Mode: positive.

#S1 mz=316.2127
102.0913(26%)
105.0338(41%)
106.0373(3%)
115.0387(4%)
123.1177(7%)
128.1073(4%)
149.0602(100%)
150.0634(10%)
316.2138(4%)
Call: Ion C16H30NO5+, likely [M+H]+ of C16H29NO5; structure open. This scan alone may not settle the call. Confidence 0.85. RT = 141 s.
Peak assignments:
  m/z 316.2138 C16H30NO5+ (precursor)
  m/z 149.0602 C9H9O2+
  m/z 123.1177 C9H15+
  m/z 105.0338 C7H5O+
  m/z 102.0913 C5H12NO+
Structure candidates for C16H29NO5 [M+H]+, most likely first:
  COC(=O)CCC(=O)OCCN1C(C)(C)CC(O)CC1(C)C (0.09)
  CC1(C)CC(OC(=O)CCCC(=O)O)CC(C)(C)N1CCO (in silico) (0.03)
  not listed (0.88)

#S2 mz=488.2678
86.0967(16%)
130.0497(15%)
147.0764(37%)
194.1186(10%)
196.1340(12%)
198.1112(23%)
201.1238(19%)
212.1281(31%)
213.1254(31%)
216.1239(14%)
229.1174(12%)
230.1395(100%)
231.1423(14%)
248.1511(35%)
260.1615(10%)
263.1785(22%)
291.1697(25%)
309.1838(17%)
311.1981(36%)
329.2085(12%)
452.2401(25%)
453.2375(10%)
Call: Best ion formula, uncertain: C21H38N5O8+. This scan alone may not settle the call. Confidence 0.58. RT = 141 s.
Peak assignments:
  m/z 453.2375 C21H33N4O7+
  m/z 329.2085 C16H29N2O5+
  m/z 311.1981 C16H27N2O4+
  m/z 291.1697 C16H23N2O3+
  m/z 260.1615 C11H22N3O4+
  m/z 229.1174 C10H17N2O4+
  m/z 212.1281 C11H18NO3+
  m/z 201.1238 C9H17N2O3+
  m/z 196.1340 C11H18NO2+
  m/z 194.1186 C11H16NO2+
  m/z 147.0764 C5H11N2O3+
  m/z 130.0497 C5H8NO3+
  m/z 86.0967 C5H12N+

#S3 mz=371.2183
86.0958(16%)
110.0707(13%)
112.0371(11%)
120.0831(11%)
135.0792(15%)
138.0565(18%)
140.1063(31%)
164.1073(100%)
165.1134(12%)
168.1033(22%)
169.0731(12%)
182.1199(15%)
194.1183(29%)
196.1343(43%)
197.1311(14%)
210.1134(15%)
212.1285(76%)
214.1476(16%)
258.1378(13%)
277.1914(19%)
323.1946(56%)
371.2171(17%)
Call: Best ion formula, uncertain: C18H31N2O6+. Confidence 0.78. RT = 144 s.
Peak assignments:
  m/z 371.2171 C18H31N2O6+ (precursor)
  m/z 323.1946 C17H27N2O4+
  m/z 277.1914 C16H25N2O2+
  m/z 212.1285 C11H18NO3+
  m/z 210.1134 C11H16NO3+
  m/z 197.1311 C15H17+
  m/z 196.1343 C11H18NO2+
  m/z 194.1183 C11H16NO2+
  m/z 168.1033 C9H14NO2+
  m/z 164.1073 C10H14NO+
  m/z 140.1063 C8H14NO+
  m/z 135.0792 C9H11O+
  m/z 86.0958 C5H12N+

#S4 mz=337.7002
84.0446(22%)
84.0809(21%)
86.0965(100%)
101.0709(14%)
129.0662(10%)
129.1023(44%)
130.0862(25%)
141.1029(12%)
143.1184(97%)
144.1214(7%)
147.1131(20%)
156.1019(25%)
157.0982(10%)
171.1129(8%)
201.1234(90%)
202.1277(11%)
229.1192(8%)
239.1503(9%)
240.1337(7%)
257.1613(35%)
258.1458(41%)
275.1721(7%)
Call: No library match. No formula scored well. By mass alone: 101.0709 C4H9N2O+, 86.0965 C5H12N+, 84.0809 C5H10N+, 84.0446 C4H6NO+. RT = 147 s

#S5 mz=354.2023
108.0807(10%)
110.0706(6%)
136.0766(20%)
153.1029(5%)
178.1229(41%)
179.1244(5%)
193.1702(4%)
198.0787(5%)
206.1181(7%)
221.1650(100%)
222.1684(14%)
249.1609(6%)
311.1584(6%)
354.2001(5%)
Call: Best ion formula, uncertain: C17H28N3O5+. Confidence 0.73. RT = 147 s.
Peak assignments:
  m/z 354.2001 C17H28N3O5+ (precursor)
  m/z 311.1584 C15H23N2O5+
  m/z 249.1609 C14H21N2O2+
  m/z 221.1650 C13H21N2O+
  m/z 206.1181 C12H16NO2+
  m/z 178.1229 C11H16NO+
  m/z 153.1029 C8H13N2O+
  m/z 136.0766 C8H10NO+
  m/z 110.0706 C5H8N3+
  m/z 108.0807 C7H10N+

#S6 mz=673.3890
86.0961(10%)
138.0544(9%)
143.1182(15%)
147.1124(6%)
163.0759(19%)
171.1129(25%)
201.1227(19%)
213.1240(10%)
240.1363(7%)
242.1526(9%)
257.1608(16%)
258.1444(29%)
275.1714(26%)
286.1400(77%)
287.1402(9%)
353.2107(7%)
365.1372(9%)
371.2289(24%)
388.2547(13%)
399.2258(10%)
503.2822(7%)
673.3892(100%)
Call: Tentatively CCC(C)C(NC(=O)C(CC(=O)O)NC(=O)C(CC(C)C)NC(=O)CN)C(=O)NC(CCC(N)=O)C(=O)NC(CCCCN)C(=O)O or a related isomer (C29H52N8O10, [M+H]+). Likely class: Carboxylic acids and derivatives. Confidence 0.52. RT = 147 s.
Peak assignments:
  m/z 673.3892 C29H53N8O10+ (precursor)
  m/z 257.1608 C11H21N4O3+
  m/z 213.1240 C10H17N2O3+
  m/z 201.1227 C9H17N2O3+
  m/z 171.1129 C8H15N2O2+
  m/z 163.0759 C10H11O2+
  m/z 147.1124 C6H15N2O2+
  m/z 143.1182 C7H15N2O+
  m/z 138.0544 C7H8NO2+
  m/z 86.0961 C5H12N+
Structure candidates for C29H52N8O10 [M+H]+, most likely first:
  CCC(C)C(NC(=O)C(CC(=O)O)NC(=O)C(CC(C)C)NC(=O)CN)C(=O)NC(CCC(N)=O)C(=O)NC(CCCCN)C(=O)O (0.35)
  not listed (0.65)

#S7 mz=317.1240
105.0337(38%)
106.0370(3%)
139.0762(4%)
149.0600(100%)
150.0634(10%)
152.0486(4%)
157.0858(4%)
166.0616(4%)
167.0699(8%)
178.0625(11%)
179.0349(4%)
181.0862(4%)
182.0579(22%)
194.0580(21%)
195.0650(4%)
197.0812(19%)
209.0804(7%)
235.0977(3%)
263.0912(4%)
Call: Ion C14H21O8+, likely [M+H]+ of C14H20O8; structure open. This scan alone may not settle the call. Confidence 0.78. RT = 152 s.
Peak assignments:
  m/z 209.0804 C11H13O4+
  m/z 197.0812 C10H13O4+
  m/z 195.0650 C10H11O4+
  m/z 181.0862 C10H13O3+
  m/z 167.0699 C9H11O3+
  m/z 157.0858 C8H13O3+
  m/z 149.0600 C9H9O2+
  m/z 139.0762 C8H11O2+
  m/z 105.0337 C7H5O+

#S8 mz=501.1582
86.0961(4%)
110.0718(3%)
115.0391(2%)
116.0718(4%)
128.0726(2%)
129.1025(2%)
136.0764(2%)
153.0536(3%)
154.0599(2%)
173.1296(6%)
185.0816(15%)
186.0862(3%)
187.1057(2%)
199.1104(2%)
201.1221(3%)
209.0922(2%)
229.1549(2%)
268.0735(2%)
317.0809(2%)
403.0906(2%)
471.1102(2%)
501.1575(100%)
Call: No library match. No formula scored well. By mass alone: 116.0718 C5H10NO2+, 115.0391 C5H7O3+, 86.0961 C5H12N+. RT = 152 s

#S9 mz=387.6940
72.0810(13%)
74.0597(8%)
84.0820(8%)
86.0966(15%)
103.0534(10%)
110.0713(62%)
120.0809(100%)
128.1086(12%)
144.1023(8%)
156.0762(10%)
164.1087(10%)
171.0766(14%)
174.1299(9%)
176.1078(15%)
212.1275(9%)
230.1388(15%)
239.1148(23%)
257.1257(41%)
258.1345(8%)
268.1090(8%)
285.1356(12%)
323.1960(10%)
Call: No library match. No formula scored well. By mass alone: 120.0809 C8H10N+, 86.0966 C5H12N+, 84.0820 C5H10N+, 74.0597 C3H8NO+, 72.0810 C4H10N+. RT = 153 s

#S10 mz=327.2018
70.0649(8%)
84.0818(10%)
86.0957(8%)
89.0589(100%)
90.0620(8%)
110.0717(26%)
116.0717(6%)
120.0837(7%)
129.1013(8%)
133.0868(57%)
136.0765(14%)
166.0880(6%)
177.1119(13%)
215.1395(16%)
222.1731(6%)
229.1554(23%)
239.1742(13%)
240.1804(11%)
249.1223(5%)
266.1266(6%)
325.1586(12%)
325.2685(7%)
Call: Tentatively heptaethylene glycol, OCCOCCOCCOCCOCCOCCOCCO (C14H30O8, [M+H]+). Confidence 0.66. RT = 157 s.
Peak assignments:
  m/z 177.1119 C8H17O4+
  m/z 133.0868 C6H13O3+
  m/z 89.0589 C4H9O2+
Structure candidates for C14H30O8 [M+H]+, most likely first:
  heptaethylene glycol, OCCOCCOCCOCCOCCOCCOCCO (0.66)
  not listed (0.34)

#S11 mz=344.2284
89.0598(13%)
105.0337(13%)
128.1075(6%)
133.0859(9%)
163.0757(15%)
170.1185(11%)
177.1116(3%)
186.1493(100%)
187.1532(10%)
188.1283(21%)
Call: Best ion formula, uncertain: C14H34NO8+. Likely class: Organooxygen compounds. Confidence 0.76. RT = 158 s.
Peak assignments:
  m/z 188.1283 C9H18NO3+
  m/z 186.1493 C10H20NO2+
  m/z 170.1185 C9H16NO2+
  m/z 163.0757 C10H11O2+
  m/z 133.0859 C6H13O3+
  m/z 105.0337 C7H5O+
  m/z 89.0598 C4H9O2+

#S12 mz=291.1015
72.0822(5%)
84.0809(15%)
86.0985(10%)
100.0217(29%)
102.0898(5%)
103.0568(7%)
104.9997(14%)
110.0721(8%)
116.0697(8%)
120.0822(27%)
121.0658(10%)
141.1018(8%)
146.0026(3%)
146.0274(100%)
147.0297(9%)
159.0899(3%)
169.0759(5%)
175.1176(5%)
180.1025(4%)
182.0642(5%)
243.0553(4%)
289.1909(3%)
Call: Ion C11H19N2O5S+, likely [M+H]+ of C11H18N2O5S; structure open. Likely class: Carboxylic acids and derivatives. This scan alone may not settle the call. Confidence 0.77. RT = 161 s.
Peak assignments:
  m/z 182.0642 C9H12NOS+
  m/z 180.1025 C10H14NO2+
  m/z 146.0274 C5H8NO2S+
  m/z 141.1018 C7H13N2O+
  m/z 121.0658 C8H9O+
  m/z 120.0822 C8H10N+
  m/z 116.0697 C5H10NO2+
  m/z 104.9997 C3H5O2S+
  m/z 103.0568 C5H11S+
  m/z 100.0217 C4H6NS+
  m/z 84.0809 C5H10N+
  m/z 72.0822 C4H10N+
Structure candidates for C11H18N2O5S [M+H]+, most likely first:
  CC(C)C(NC(=O)C1(C)NC(C(=O)O)CS1)C(=O)O (in silico) (0.12)
  not listed (0.88)

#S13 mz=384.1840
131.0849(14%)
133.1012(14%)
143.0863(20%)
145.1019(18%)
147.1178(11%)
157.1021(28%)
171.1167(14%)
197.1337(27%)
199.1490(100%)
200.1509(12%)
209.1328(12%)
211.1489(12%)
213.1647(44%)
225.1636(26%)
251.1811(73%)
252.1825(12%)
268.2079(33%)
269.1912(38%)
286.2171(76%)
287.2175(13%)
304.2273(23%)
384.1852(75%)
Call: Ion C19H30NO5S+, likely [M+H]+ of C19H29NO5S; structure open. Likely class: Steroids and steroid derivatives. Confidence 0.86. RT = 162 s.
Peak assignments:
  m/z 384.1852 C19H30NO5S+ (precursor)
  m/z 304.2273 C19H30NO2+
  m/z 286.2171 C19H28NO+
  m/z 269.1912 C16H29OS+
  m/z 268.2079 C16H30NS+
  m/z 251.1811 C16H27S+
  m/z 225.1636 C17H21+
  m/z 213.1647 C16H21+
  m/z 211.1489 C16H19+
  m/z 209.1328 C16H17+
  m/z 199.1490 C15H19+
  m/z 197.1337 C15H17+
  m/z 171.1167 C13H15+
  m/z 157.1021 C12H13+
  m/z 147.1178 C11H15+
  m/z 145.1019 C11H13+
  m/z 143.0863 C11H11+
  m/z 133.1012 C10H13+
  m/z 131.0849 C10H11+

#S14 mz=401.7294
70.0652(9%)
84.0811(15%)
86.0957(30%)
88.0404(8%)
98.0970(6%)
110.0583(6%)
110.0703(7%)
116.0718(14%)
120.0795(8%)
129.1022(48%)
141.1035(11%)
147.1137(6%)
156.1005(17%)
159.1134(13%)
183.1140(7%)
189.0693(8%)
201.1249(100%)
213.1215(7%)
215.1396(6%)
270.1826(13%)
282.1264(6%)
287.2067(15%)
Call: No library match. No formula scored well. By mass alone: 141.1035 C7H13N2O+, 116.0718 C5H10NO2+, 98.0970 C6H12N+, 88.0404 C3H6NO2+, 86.0957 C5H12N+, 84.0811 C5H10N+, 70.0652 C4H8N+. RT = 162 s

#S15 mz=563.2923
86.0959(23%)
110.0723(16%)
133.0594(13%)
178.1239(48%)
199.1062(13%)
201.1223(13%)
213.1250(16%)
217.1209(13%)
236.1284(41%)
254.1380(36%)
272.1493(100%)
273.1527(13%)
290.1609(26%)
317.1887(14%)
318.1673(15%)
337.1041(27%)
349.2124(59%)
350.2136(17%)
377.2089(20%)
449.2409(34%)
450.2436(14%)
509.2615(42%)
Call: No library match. No formula scored well. Mass differences fit 3 H2O to 509.2615. By mass alone: 86.0959 C5H12N+. RT = 164 s

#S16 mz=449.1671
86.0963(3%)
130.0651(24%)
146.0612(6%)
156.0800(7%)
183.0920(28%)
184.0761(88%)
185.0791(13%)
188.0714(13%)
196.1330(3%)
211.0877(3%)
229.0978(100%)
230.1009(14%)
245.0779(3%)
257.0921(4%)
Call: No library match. Candidate ion formulas, none certain: C20H25N4O8+ (97% of fragment height). By mass alone: 130.0651 C9H8N+. RT = 166 s

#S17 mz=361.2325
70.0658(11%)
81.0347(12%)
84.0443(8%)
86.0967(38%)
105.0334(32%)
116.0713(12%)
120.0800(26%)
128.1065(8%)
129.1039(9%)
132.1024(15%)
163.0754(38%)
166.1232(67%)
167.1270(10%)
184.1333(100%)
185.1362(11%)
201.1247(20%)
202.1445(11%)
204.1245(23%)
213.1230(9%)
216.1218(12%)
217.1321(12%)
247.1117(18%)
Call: Ion C17H33N2O6+, likely [M+H]+ of C17H32N2O6; structure open. Likely class: Carboxylic acids and derivatives. Confidence 0.85. RT = 167 s.
Peak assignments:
  m/z 216.1218 C10H18NO4+
  m/z 213.1230 C10H17N2O3+
  m/z 204.1245 C9H18NO4+
  m/z 202.1445 C10H20NO3+
  m/z 201.1247 C9H17N2O3+
  m/z 184.1333 C10H18NO2+
  m/z 166.1232 C10H16NO+
  m/z 163.0754 C10H11O2+
  m/z 132.1024 C6H14NO2+
  m/z 128.1065 C7H14NO+
  m/z 120.0800 C8H10N+
  m/z 116.0713 C5H10NO2+
  m/z 105.0334 C7H5O+
  m/z 86.0967 C5H12N+
  m/z 84.0443 C4H6NO+
  m/z 81.0347 C5H5O+
  m/z 70.0658 C4H8N+

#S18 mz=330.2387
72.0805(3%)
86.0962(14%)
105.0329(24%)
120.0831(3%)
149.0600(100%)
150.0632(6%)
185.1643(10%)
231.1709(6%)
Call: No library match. Candidate ion formulas, none certain: C16H32N3O4+ (93% of fragment height). By mass alone: 86.0962 C5H12N+. RT = 169 s

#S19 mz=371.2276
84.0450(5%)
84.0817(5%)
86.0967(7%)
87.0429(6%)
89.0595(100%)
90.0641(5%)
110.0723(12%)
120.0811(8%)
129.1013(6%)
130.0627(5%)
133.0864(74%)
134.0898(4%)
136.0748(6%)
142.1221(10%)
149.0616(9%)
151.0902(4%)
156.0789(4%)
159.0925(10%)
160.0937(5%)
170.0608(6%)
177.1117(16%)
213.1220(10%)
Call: Tentatively Octaethylene glycol, OCCOCCOCCOCCOCCOCCOCCOCCO (C16H34O9, [M+H]+). This ion alone may not settle the call. Confidence 0.53. RT = 170 s.
Peak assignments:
  m/z 177.1117 C8H17O4+
  m/z 133.0864 C6H13O3+
  m/z 89.0595 C4H9O2+
  m/z 87.0429 C4H7O2+

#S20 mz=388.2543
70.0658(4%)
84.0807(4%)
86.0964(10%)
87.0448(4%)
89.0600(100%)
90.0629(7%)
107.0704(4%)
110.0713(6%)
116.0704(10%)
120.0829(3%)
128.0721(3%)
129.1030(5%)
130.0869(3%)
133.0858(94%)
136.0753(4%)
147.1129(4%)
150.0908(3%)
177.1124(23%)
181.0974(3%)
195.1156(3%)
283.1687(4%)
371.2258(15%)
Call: Likely Octaethylene glycol, OCCOCCOCCOCCOCCOCCOCCOCCO (C16H34O9, [M+NH4]+). Likely class: Organooxygen compounds. Confidence 0.86. RT = 171 s.
Peak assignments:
  m/z 371.2258 C16H35O9+
  m/z 177.1124 C8H17O4+ (piece *CCOCCOCCOCCO)
  m/z 133.0858 C6H13O3+ (piece *CCOCCOCCO)
  m/z 107.0704 C4H11O3+ (piece *OCCOCCO)
  m/z 89.0600 C4H9O2+ (piece *CCOCCO)
Structure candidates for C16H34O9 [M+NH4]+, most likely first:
  Octaethylene glycol, OCCOCCOCCOCCOCCOCCOCCOCCO (0.86)
  not listed (0.14)

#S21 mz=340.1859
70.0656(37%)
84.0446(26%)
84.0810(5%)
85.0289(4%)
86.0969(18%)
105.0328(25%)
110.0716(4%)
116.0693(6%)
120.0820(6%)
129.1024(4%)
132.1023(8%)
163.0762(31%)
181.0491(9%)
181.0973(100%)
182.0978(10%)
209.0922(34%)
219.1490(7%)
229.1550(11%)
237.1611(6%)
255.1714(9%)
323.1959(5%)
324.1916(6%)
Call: Ion C16H26N3O5+, likely [M+H]+ of C16H25N3O5; structure open. Confidence 0.83. RT = 172 s.
Peak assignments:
  m/z 255.1714 C13H23N2O3+
  m/z 237.1611 C13H21N2O2+
  m/z 229.1550 C11H21N2O3+
  m/z 219.1490 C13H19N2O+
  m/z 209.0922 C10H13N2O3+
  m/z 181.0973 C9H13N2O2+
  m/z 181.0491 C9H9O4+
  m/z 163.0762 C10H11O2+
  m/z 132.1023 C6H14NO2+
  m/z 129.1024 C6H13N2O+
  m/z 120.0820 C8H10N+
  m/z 116.0693 C5H10NO2+
  m/z 110.0716 C5H8N3+
  m/z 105.0328 C7H5O+
  m/z 86.0969 C5H12N+
  m/z 85.0289 C4H5O2+
  m/z 84.0810 C5H10N+
  m/z 84.0446 C4H6NO+
  m/z 70.0656 C4H8N+
Structure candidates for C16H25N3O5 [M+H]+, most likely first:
  CC(C)CC(NC(=O)C1CCCN1C(=O)C1CCC(=O)N1)C(=O)O (in silico) (0.06)
  CCC(C)C(NC(=O)C1CCCN1C(=O)C1CCC(=O)N1)C(=O)O (in silico) (0.05)
  not listed (0.89)

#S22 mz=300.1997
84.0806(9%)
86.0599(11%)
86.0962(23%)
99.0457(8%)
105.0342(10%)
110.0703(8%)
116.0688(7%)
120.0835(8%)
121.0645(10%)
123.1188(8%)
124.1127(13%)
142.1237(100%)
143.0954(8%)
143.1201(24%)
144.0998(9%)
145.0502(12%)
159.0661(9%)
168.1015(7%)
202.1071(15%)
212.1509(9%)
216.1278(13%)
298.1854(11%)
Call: Best ion formula, uncertain: C12H30NO7+. This spectrum alone may not be enough to confirm it. Confidence 0.56. RT = 174 s.
Peak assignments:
  m/z 202.1071 C9H16NO4+
  m/z 168.1015 C9H14NO2+
  m/z 159.0661 C7H11O4+
  m/z 145.0502 C6H9O4+
  m/z 121.0645 C8H9O+
  m/z 105.0342 C7H5O+

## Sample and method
Species: Homo sapiens
Acquired on: maXis
Study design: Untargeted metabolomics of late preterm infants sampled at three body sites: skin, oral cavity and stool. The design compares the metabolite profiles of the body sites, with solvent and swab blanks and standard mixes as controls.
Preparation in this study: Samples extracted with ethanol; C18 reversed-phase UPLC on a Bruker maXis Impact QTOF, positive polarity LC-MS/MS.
Clinical group: healthy late preterm infant
Method: C18 RP-UPLC maXis Impact positive mode
Material: feces
